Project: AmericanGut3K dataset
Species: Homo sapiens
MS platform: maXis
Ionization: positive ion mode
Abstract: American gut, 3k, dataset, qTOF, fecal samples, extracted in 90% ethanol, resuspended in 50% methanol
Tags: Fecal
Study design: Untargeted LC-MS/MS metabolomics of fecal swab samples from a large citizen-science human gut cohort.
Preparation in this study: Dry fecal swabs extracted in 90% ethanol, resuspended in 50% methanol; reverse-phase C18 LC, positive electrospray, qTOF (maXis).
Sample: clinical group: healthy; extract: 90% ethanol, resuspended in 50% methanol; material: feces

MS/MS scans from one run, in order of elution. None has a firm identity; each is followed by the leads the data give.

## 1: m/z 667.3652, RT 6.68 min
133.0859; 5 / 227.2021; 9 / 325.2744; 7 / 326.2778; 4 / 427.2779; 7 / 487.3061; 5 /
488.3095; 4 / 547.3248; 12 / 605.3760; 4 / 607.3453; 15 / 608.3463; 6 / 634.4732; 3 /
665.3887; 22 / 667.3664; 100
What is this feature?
Losses from the precursor: C2H4O2 to 607.3453, C6H12O6 to 487.3061. Formula: undetermined. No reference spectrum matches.

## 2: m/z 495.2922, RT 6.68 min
89.0582; 3 / 107.0852; 5 C8H11+ / 109.1007; 5 / 133.0833; 5 / 281.1369; 4 C13H22NaO5+ / 315.2325; 3 C19H32NaO2+ /
373.2741; 3 / 375.2563; 16 C23H35O4+ / 376.2549; 6 / 435.2697; 22 C23H40NaO6+ (loss of C2H4O2) / 436.2711; 9 / 493.3140; 9 /
493.3770; 4 / 495.2921; 100 C25H44NaO8+ precursor
Which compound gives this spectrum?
Tentative composition C25H44NaO8+. This scan alone may not settle the call. Confidence 0.80.

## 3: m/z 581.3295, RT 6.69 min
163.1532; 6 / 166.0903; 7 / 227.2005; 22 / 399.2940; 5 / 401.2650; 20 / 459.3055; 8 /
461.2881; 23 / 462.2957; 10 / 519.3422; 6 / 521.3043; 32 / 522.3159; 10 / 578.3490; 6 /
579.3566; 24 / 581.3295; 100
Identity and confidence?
Tentative composition C31H49O10+. This scan alone may not settle the call.

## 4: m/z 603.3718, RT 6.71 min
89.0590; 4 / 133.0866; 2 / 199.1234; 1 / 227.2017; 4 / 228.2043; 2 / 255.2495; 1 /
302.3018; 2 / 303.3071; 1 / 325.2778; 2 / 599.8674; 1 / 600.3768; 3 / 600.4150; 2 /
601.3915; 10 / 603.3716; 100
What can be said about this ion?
Tentative composition C29H56NaO11+. Another ion of the same compound would help confirm this.

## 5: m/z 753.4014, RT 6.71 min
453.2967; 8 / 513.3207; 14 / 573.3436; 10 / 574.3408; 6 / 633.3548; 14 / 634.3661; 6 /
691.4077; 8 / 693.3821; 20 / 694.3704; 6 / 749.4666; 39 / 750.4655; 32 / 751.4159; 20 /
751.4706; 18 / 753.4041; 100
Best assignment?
Losses from the precursor: C2H4O2 to 693.3821, C6H12O6 to 573.3436. Formula: undetermined. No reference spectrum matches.

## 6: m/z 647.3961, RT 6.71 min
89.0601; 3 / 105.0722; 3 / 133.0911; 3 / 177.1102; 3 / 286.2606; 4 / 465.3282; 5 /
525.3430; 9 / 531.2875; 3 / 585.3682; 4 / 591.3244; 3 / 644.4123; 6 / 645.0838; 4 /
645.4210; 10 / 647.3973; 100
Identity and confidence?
Low-mass fragments fit 89.0601 C4H9O2+. Commonly read as 89.0601 (polyethylene glycol unit), though other structures fit. Formula: undetermined. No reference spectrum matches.

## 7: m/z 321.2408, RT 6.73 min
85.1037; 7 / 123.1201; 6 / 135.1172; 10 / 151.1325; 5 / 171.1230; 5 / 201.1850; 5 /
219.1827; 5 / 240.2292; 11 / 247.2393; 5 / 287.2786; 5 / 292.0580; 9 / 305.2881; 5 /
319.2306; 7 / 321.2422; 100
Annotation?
Tentative composition C18H34NaO3+. This scan alone may not settle the call.

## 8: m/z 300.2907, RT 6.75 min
83.0860; 2 C6H11+ / 85.1033; 2 / 95.0867; 3 C7H11+ / 97.1034; 2 / 109.1017; 2 C8H13+ / 239.2361; 2 C16H31O+ (loss of C2H7NO) /
240.2340; 4 C15H30NO+ (loss of C3H8O) / 258.2818; 3 C16H36NO+ (loss of C2H2O) / 282.2790; 8 C18H36NO+ (loss of H2O) / 282.3165; 2 / 283.2632; 12 C18H35O2+ (loss of NH3) / 284.2711; 2 /
284.3017; 2 / 300.2905; 100 C18H38NO2+ precursor
Which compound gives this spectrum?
Tentatively Palmitoylethanolamide, CCCCCCCCCCCCCCCC(=O)NCCO or a related isomer (C18H37NO2, [M+H]+). Confidence 0.56.
Candidates for C18H37NO2 [M+H]+, with the chance of each: 0.35 Palmitoylethanolamide, CCCCCCCCCCCCCCCC(=O)NCCO; 0.65 other

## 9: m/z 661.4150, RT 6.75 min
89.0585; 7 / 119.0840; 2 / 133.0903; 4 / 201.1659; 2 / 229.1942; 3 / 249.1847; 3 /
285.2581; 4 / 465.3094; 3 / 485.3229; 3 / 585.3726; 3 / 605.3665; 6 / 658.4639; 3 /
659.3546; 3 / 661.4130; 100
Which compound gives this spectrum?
Tentative composition C34H61O12+. This scan alone may not settle the call.

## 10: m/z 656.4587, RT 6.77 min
87.0453; 17 C4H7O2+ / 108.0903; 4 / 123.1172; 4 C9H15+ / 131.0750; 4 / 133.0891; 12 / 135.1164; 6 C10H15+ /
161.1292; 4 / 227.2022; 100 C14H27O2+ / 228.2061; 11 / 357.2833; 4 / 537.3318; 4 / 653.3579; 14 /
653.4276; 7 / 656.4584; 61
Which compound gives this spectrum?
Likely CCCCCCCCCCCC(=O)OCCOCCOCCOCCOCCOCCOCCOCCOCCOC(C)=O or a close isomer (C32H62O12, [M+NH4]+). Class: Fatty Acyls. This scan alone may not settle the call. Confidence 0.75.
Candidates for C32H62O12 [M+NH4]+, with the chance of each: 0.75 CCCCCCCCCCCC(=O)OCCOCCOCCOCCOCCOCCOCCOCCOCCOC(C)=O; 0.25 other

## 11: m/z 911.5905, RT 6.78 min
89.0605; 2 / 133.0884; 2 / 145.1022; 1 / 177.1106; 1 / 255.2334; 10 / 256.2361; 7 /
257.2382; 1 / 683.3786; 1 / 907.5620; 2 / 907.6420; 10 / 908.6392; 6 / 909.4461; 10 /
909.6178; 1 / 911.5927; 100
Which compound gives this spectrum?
Likely CCCCCCCCCCCCCC(=O)OCCOCCOCCOCCOCCOCCOCCOCCOCCOCCOCCOCCOCCOCCOCCO or a close isomer (C44H88O17, [M+Na]+).

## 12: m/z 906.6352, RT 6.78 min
89.0594; 9 C4H9O2+ / 133.0864; 14 C6H13O3+ / 149.1325; 2 / 177.1113; 3 / 185.1360; 2 / 221.1387; 2 /
255.2330; 100 C16H31O2+ / 256.2354; 18 / 257.2318; 2 / 302.3063; 2 / 467.3104; 2 / 724.4373; 2 /
890.6181; 2 / 906.6376; 43 C44H92NO17+ precursor
Which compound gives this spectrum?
Likely CCCCCCCCCCCCCC(=O)OCCOCCOCCOCCOCCOCCOCCOCCOCCOCCOCCOCCOCCOCCOCCO or a close isomer (C44H88O17, [M+NH4]+). Class: Fatty Acyls. Confidence 0.76.
Candidates for C44H88O17 [M+NH4]+, with the chance of each: 0.76 CCCCCCCCCCCCCC(=O)OCCOCCOCCOCCOCCOCCOCCOCCOCCOCCOCCOCCOCCOCCOCCO; 0.24 other

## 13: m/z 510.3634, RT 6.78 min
85.1032; 2 / 89.0586; 3 / 166.0922; 3 / 227.2015; 100 C14H27O2+ / 228.2041; 16 / 255.2330; 31 C16H31O2+ /
256.2340; 3 / 447.2648; 4 / 465.3439; 4 C24H49O8+ (loss of CH3NO) / 493.3405; 2 / 500.3248; 5 / 507.2997; 8 /
508.2994; 3 / 510.3699; 21
What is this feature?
Tentative composition C25H52NO9+. Confidence 0.66.
Candidates for C25H48O9 [M+NH4]+, with the chance of each: 0.42 CCCCCCCCCCCC(=O)OCCOCCOCCOCCOCCOCC(=O)OC; 0.12 CCCCCCCCCCCC(=O)OCCOCCOCCOCCOCCOCCC(=O)O; 0.46 other

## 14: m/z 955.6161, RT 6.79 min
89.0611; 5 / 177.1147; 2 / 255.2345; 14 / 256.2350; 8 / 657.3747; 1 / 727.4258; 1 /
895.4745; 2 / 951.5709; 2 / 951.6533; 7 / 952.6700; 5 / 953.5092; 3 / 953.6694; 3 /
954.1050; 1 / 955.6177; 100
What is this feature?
Ion formula C46H92NaO18+; adduct and structure open. Another ion of the same compound would help confirm this.

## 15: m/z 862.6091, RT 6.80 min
87.0444; 2 / 89.0601; 10 C4H9O2+ / 133.0859; 7 C6H13O3+ / 177.1123; 3 / 253.2207; 1 / 255.2330; 100 C16H31O2+ /
256.2372; 15 / 257.2374; 2 / 299.2591; 1 / 639.3508; 2 / 845.5778; 2 / 846.5987; 2 /
860.5699; 1 / 862.6111; 39 C42H88NO16+ precursor
Best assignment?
Likely CCCCCCCCCCCCCC(=O)OCCOCCOCCOCCOCCOCCOCCOCCOCCOCCOCCOCCOCCOCCO or a close isomer (C42H84O16, [M+NH4]+). Class: Fatty Acyls. Confidence 0.78.
Candidates for C42H84O16 [M+NH4]+, with the chance of each: 0.78 CCCCCCCCCCCCCC(=O)OCCOCCOCCOCCOCCOCCOCCOCCOCCOCCOCCOCCOCCOCCO; 0.22 other

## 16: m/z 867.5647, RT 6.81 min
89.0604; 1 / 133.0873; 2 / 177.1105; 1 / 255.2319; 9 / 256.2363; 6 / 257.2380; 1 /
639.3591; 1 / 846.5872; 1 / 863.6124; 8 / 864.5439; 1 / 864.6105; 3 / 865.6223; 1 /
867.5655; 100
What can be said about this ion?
Tentative composition C42H84NaO16+. Another ion of the same compound would help confirm this.

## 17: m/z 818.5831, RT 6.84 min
89.0605; 7 C4H9O2+ / 133.0864; 9 C6H13O3+ / 177.1136; 3 / 221.1370; 1 / 255.2330; 100 C16H31O2+ / 256.2368; 17 /
257.2417; 2 / 595.3278; 1 / 757.4410; 1 / 801.5586; 5 C40H81O15+ (loss of NH3) / 802.5631; 3 / 818.5836; 78 C40H84NO15+ precursor
What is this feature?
Likely CCCCCCCCCCCCCC(=O)OCCOCCOCCOCCOCCOCCOCCOCCOCCOCCOCCOCCOCCO or a close isomer (C40H80O15, [M+NH4]+). Class: Fatty Acyls. Confidence 0.78.
Candidates for C40H80O15 [M+NH4]+, with the chance of each: 0.78 CCCCCCCCCCCCCC(=O)OCCOCCOCCOCCOCCOCCOCCOCCOCCOCCOCCOCCOCCO; 0.22 other

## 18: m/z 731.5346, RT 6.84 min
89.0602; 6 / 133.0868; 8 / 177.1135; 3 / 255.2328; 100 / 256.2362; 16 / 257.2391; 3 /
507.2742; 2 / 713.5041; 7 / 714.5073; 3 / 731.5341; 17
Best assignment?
Tentative composition C37H77O13+. The selected precursor is its M+2 isotope peak. Confidence 0.75.

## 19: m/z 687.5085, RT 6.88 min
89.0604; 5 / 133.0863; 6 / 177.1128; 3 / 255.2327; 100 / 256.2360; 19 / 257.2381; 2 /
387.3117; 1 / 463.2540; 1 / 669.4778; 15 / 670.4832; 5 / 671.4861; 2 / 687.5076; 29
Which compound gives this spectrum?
Tentative composition C35H73O12+. The selected precursor is its M+2 isotope peak. Confidence 0.69.

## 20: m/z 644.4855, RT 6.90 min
89.0605; 4 / 133.0873; 5 / 177.1134; 2 / 255.2330; 100 C16H31O2+ / 256.2363; 20 / 257.2387; 2 /
419.2247; 2 / 625.4522; 11 / 626.4584; 4 / 627.4571; 1 / 642.4800; 40 / 644.4848; 3
Which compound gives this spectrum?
Tentative composition C34H71KNO7+. Another ion of the same compound would help confirm this. Confidence 0.73.

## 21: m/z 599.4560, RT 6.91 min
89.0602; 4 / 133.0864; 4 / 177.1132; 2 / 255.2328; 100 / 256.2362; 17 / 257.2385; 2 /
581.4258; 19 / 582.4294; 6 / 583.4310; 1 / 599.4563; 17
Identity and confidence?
Tentative composition C31H65O10+. The selected precursor is its M+2 isotope peak. Confidence 0.61.

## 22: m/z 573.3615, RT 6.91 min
89.0602; 1 C4H9O2+ / 121.0651; 1 C8H9O+ / 147.1191; 1 / 161.1324; 2 C12H17+ / 247.2082; 1 C17H27O+ / 255.2354; 2 C16H31O2+ /
317.2823; 1 C20H38NaO+ / 319.1341; 2 / 363.1639; 3 / 515.3574; 4 / 516.3519; 1 / 529.3781; 1 C27H54NaO8+ (loss of CO2) /
571.3528; 1 / 573.3613; 100 C28H54NaO10+ precursor
Which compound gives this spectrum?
C28H54NaO10+; most likely C28H54O10 as [M+Na]+. No structure assigned. This scan alone may not settle the call. Confidence 0.88.
Candidates for C28H54O10 [M+Na]+, with the chance of each: 0.18 CCCCCCCCCCCCCC(=O)OCCOCCOCCOCCOCCOCCOCC(=O)O (in silico); 0.82 other

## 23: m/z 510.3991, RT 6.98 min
89.0613; 2 / 133.0855; 3 / 142.0268; 17 / 147.1162; 2 / 161.1335; 2 / 255.2332; 100 C16H31O2+ /
256.2370; 20 / 257.2383; 2 / 369.3530; 8 / 370.3591; 1 / 493.3752; 16 C26H53O8+ (loss of NH3) / 494.3802; 4 /
507.2906; 1 / 510.4015; 11 C26H56NO8+ precursor
Annotation?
Tentatively CCCCCCCCCCCCCC(=O)OCCOCCOCCOCCOCCOCCO or a related isomer (C26H52O8, [M+NH4]+). Class: Fatty Acyls. Confidence 0.60.
Candidates for C26H52O8 [M+NH4]+, with the chance of each: 0.60 CCCCCCCCCCCCCC(=O)OCCOCCOCCOCCOCCOCCO; 0.40 other

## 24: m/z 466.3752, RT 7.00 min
89.0593; 1 / 133.0862; 1 / 225.0428; 1 / 227.1997; 2 / 228.2077; 1 / 239.1493; 2 /
255.2332; 100 C16H31O2+ / 256.2373; 18 / 257.2394; 2 / 347.2643; 1 / 449.3452; 12 C24H49O7+ (loss of NH3) / 450.3468; 2 /
466.3755; 5 C24H52NO7+ precursor
What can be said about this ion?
Tentatively CCCCCCCCCCCCCC(=O)OCCOCCOCCOCCOCCO or a related isomer (C24H48O7, [M+NH4]+). Class: Fatty Acyls. Confidence 0.67.
Candidates for C24H48O7 [M+NH4]+, with the chance of each: 0.67 CCCCCCCCCCCCCC(=O)OCCOCCOCCOCCOCCO; 0.33 other

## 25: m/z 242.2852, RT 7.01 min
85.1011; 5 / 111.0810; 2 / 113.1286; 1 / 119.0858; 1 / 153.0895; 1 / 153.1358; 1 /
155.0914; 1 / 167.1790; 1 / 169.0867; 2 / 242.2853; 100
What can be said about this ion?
Ion formula C16H36N+; adduct and structure open.

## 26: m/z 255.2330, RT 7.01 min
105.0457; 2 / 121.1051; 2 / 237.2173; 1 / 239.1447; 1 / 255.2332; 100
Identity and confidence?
Ion formula C16H31O2+; adduct and structure open. This scan alone may not settle the call.

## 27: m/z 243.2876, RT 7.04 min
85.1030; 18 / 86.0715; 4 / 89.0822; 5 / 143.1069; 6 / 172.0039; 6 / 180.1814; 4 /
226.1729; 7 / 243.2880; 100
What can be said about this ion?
Tentative composition C16H36N+. The selected precursor is its M+1 isotope peak.

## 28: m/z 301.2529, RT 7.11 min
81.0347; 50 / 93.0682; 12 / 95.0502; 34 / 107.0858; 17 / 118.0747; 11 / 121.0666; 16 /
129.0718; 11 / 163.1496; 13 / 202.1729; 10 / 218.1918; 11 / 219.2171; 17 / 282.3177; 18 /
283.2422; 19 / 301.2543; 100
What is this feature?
Ion formula C21H33O+; adduct and structure open.

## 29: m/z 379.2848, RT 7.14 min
81.0328; 10 C5H5O+ / 87.0432; 14 C4H7O2+ / 93.0735; 12 / 95.0510; 8 C6H7O+ / 109.1032; 10 C8H13+ / 113.0618; 59 /
163.1478; 9 C12H19+ / 205.1590; 14 C14H21O+ / 219.2130; 17 C16H27+ / 245.2266; 12 C18H29+ / 301.2533; 100 C21H33O+ (loss of C2H6O3) / 302.2574; 24 /
319.2652; 38 C21H35O2+ (loss of C2H4O2) / 379.2825; 18 C23H39O4+ precursor
Best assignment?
Tentative composition C23H39O4+. Confidence 0.81.
